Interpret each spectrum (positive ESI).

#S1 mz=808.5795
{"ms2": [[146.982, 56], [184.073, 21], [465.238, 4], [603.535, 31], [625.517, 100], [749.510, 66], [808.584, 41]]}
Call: Best ion formula, uncertain: C44H84NNaO8P+. Class: Glycerophospholipids. (p = 0.64). Elutes at 21.1 min.
Fragment ions: m/z 146.982 C2H5NaO4P+ | m/z 603.535 C39H71O4+ | m/z 749.510 C41H75NaO8P+ (loss of C3H9N) | m/z 808.584 precursor

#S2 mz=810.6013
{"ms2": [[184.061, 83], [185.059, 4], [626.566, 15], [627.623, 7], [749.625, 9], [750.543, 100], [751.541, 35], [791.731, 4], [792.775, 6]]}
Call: Likely the lipid PC 38:4 (C46H84NO8P, [M+H]+). (p = 0.85). Elutes at 21.2 min.
Fragment ions: m/z 184.061 C8H10NO4+ | m/z 185.059 C12H9O2+ | m/z 626.566 C45H72N+ | m/z 750.543 C43H77NO7P+ (loss of C3H8O)

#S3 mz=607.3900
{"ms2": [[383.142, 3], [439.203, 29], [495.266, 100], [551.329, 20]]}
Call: Ion C38H56O4P+, likely [M+H]+ of C38H55O4P; structure open. Class: Organic phosphoric acids and derivatives. (p = 0.88). Elutes at 21.2 min.
Fragment ions: m/z 439.203 C26H32O4P+ | m/z 495.266 C30H40O4P+ | m/z 551.329 C34H48O4P+ (loss of C4H8)
Structure candidates for C38H55O4P [M+H]+, most likely first: CC(C)(C)c1ccc(OP(=O)(Oc2ccc(C(C)(C)C)cc2C(C)(C)C)Oc2ccc(C(C)(C)C)cc2C(C)(C)C)cc1 (in silico): 16% | (2-tert-butylphenyl) bis(2,4-ditert-butylphenyl) phosphate, CC(C)(C)c1ccc(OP(=O)(Oc2ccccc2C(C)(C)C)Oc2ccc(C(C)(C)C)cc2C(C)(C)C)c(C(C)(C)C)c1: 4% | none of these: 80%

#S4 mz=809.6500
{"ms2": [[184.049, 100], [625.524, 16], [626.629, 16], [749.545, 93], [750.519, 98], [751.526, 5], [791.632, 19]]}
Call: Best ion formula, uncertain: C47H90N2O6P+. A better scan would help confirm this. Some main peaks are unassigned, so the spectrum may be mixed. Elutes at 21.3 min.

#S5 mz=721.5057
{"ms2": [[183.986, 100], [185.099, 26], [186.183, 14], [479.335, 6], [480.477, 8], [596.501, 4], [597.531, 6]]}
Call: Best ion formula, uncertain: C38H73O12+. A better scan would help confirm this. Elutes at 21.3 min.

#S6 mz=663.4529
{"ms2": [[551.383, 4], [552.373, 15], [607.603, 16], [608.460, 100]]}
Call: Composition C42H64O4P+; not identified further. A better scan would help confirm this. Some main peaks are unassigned, so the spectrum may be mixed. Elutes at 21.4 min.

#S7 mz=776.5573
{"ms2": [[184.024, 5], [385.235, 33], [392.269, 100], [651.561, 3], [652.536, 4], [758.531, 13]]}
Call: Best ion formula, uncertain: C45H79NO7P+. Class: Glycerophospholipids. A better scan would help confirm this. (p = 0.84). Elutes at 21.5 min.
Fragment ions: m/z 385.235 C17H38O7P+

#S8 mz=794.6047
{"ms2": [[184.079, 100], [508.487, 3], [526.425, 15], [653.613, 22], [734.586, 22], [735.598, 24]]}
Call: Best ion formula, uncertain: C46H85NO7P+. A better scan would help confirm this. Some main peaks are unassigned, so the spectrum may be mixed. Elutes at 21.7 min.

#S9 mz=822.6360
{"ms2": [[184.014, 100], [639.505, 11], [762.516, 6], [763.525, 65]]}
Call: Best ion formula, uncertain: C48H89NO7P+. A better scan would help confirm this. Elutes at 21.8 min.

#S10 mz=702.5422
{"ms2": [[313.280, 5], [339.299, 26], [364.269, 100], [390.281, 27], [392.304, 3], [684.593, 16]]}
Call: Best ion formula, uncertain: C39H77NO7P+. Elutes at 21.8 min.

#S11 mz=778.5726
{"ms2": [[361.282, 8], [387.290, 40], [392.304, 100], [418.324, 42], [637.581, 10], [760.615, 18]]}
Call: Best ion formula, uncertain: C45H81NO7P+. (p = 0.64). Elutes at 22.0 min.
Fragment ions: m/z 387.290 C25H39O3+

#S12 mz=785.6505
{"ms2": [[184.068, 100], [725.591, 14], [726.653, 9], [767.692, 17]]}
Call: Composition C45H90N2O6P+; not identified further. Elutes at 22.0 min.

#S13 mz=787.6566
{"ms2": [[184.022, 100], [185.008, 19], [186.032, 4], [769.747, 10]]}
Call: Best ion formula, uncertain: C45H90N2O6P+. The selected precursor is its M+2 isotope peak. Elutes at 22.1 min.

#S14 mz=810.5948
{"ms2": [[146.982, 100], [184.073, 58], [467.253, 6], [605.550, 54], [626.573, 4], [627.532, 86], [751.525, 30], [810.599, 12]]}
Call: Best ion formula, uncertain: C44H86NNaO8P+. A better scan would help confirm this. (p = 0.87). Elutes at 22.1 min.
Fragment ions: m/z 146.982 C2H5NaO4P+ | m/z 467.253 C23H41NaO6P+ | m/z 605.550 C39H73O4+ | m/z 627.532 C39H72NaO4+ | m/z 751.525 C41H77NaO8P+ (loss of C3H9N) | m/z 810.599 precursor

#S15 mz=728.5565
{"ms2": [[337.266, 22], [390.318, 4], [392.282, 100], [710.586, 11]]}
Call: Best ion formula, uncertain: C41H79NO7P+. Elutes at 22.1 min.

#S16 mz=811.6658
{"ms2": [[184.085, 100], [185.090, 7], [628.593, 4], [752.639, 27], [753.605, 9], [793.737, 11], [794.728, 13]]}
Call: Likely the lipid SM 42:3;O2 (C47H91N2O6P, [M+H]+). A better scan would help confirm this. (p = 0.77). Elutes at 22.2 min.

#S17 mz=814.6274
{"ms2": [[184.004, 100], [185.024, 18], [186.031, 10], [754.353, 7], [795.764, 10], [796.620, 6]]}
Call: Best ion formula, uncertain: C46H89NO8P+. A better scan would help confirm this. Elutes at 22.2 min.

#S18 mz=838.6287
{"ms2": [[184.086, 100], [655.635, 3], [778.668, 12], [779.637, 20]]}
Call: Best ion formula, uncertain: C48H89NO8P+. A better scan would help confirm this. (p = 0.75). Elutes at 22.3 min.

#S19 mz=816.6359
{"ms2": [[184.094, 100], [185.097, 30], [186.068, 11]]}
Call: Best ion formula, uncertain: C46H89NO8P+. The selected precursor is its M+2 isotope peak. Elutes at 22.3 min.

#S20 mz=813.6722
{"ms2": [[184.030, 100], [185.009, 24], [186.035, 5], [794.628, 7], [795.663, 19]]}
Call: Best ion formula, uncertain: C47H92N2O6P+. The selected precursor is its M+2 isotope peak. Elutes at 22.4 min.

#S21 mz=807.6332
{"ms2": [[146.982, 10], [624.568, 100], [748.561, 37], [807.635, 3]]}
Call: Tentatively the lipid SM 40:2;O2 (C45H89N2O6P, [M+Na]+). (p = 0.51). Elutes at 22.4 min.
Fragment ions: m/z 146.982 C2H5NaO4P+ | m/z 624.568 C40H75NNaO2+ | m/z 748.561 C42H80NNaO6P+ (loss of C3H9N) | m/z 807.635 precursor

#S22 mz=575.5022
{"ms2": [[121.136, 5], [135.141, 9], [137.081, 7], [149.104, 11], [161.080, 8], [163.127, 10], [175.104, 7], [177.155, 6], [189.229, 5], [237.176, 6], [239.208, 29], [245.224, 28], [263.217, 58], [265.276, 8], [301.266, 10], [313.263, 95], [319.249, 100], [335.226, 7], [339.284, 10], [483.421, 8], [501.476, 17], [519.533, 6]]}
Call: Best ion formula, uncertain: C37H67O4+. A better scan would help confirm this. Some main peaks are unassigned, so the spectrum may be mixed. Elutes at 22.4 min.

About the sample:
MS platform: LTQ Velos ETD
Method: LC-MS/MS lipidomics positive mode
Run type: pooled QC
Dataset: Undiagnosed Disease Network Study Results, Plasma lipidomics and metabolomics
